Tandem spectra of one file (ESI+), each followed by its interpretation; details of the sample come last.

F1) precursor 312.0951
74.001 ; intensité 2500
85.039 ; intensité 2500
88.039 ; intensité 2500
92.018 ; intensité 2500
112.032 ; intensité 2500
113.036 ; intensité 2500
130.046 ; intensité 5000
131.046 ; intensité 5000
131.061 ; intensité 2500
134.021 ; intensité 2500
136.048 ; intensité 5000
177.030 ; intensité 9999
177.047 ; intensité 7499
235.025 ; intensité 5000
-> Small ions: 88.039 C3H6NO2+, 85.039 C3H5N2O+. tR 4.6 min.

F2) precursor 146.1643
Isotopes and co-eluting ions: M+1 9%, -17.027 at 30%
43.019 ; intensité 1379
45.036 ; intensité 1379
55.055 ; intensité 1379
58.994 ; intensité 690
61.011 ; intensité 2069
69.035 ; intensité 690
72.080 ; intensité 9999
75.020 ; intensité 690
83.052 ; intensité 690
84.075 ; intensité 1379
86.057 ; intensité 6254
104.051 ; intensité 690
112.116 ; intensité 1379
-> C7H20N3+; most likely C7H19N3 as [M+H]+. No structure assigned. Much of the strong signal is not assigned to this ion. tR 4.6 min.

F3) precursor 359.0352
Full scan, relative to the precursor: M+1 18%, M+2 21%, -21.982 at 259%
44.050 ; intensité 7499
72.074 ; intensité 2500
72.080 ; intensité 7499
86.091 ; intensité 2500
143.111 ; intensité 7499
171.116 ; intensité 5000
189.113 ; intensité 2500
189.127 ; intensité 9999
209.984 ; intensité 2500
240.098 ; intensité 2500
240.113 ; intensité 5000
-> Small ions: 72.080 C4H10N+, 44.050 C2H6N+. tR 4.6 min.

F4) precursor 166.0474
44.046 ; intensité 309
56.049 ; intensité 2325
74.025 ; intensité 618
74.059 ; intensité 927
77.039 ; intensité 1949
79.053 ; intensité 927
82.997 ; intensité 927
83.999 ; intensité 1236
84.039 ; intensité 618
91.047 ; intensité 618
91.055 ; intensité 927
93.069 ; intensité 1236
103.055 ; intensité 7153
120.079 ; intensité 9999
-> Tentative composition C6H9NNaO3+. Another ion of the same compound would help confirm this. Much of the strong signal is not assigned to this ion. The spectrum may be mixed. tR 4.6 min.

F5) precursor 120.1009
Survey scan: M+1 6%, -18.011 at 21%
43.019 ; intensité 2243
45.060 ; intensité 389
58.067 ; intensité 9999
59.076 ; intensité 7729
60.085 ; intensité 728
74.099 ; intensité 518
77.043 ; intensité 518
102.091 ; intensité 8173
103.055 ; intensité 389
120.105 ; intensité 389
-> Ion formula C5H14NO2+; adduct and structure open. A better scan would help confirm this. Much of the strong signal is not assigned to this ion. tR 4.7 min.

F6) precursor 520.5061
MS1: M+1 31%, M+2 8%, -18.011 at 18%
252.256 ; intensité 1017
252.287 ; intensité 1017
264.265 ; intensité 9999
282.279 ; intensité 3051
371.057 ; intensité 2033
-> Tentative composition C34H66NO2+. Much of the strong signal is not assigned to this ion. tR 4.6 min.

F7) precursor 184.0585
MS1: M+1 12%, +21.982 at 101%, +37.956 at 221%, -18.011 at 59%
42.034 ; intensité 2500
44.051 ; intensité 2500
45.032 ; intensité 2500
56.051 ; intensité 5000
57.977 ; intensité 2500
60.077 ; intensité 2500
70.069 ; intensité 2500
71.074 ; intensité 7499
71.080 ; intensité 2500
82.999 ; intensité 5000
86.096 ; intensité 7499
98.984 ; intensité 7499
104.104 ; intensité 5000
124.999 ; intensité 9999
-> Small ions: 45.032 C2H5O+, 42.034 C2H4N+. tR 4.6 min.

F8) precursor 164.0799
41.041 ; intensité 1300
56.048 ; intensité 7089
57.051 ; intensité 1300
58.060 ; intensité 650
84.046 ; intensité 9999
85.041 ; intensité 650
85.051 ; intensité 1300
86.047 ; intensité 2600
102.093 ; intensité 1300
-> Small ions: 85.041 C3H5N2O+. The spectrum may be mixed. tR 4.7 min.

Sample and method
Organism or sample type: Homo sapiens
MS platform: ABI Sciex 6600 TripleTOF
Material: Cultured cells
Genotype: wild type
Strain: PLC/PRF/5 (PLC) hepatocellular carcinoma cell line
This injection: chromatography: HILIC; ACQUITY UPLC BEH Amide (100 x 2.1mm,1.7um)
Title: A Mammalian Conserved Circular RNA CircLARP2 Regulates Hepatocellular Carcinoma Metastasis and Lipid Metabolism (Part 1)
